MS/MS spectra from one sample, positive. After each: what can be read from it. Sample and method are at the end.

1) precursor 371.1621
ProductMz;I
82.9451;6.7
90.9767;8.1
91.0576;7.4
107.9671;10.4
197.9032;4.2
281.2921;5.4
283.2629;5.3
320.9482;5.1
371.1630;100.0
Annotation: Reads as siloxane background ion. This scan alone may not settle the call. tR 11.4 min.

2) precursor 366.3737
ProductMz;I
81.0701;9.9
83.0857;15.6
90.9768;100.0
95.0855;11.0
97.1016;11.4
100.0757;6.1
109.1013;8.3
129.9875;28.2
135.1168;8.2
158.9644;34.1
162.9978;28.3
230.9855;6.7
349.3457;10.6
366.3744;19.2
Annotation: Ion formula C24H48NO+; adduct and structure open. Some main peaks are unassigned, so the spectrum may be mixed. tR 11.4 min.

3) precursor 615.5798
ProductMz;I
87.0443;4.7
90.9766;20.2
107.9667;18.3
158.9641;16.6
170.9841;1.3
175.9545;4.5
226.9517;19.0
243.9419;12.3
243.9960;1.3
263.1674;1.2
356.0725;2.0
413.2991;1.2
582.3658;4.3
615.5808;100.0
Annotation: Reads as inorganic or metal-containing ion. tR 11.4 min.

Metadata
Instrument: Q Exactive
Study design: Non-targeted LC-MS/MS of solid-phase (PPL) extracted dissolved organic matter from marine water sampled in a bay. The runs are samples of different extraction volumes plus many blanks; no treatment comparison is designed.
Sample: run type: blank; method: positive mode
Dataset: Marine DOM Hawaii K-Bay Survey
MassIVE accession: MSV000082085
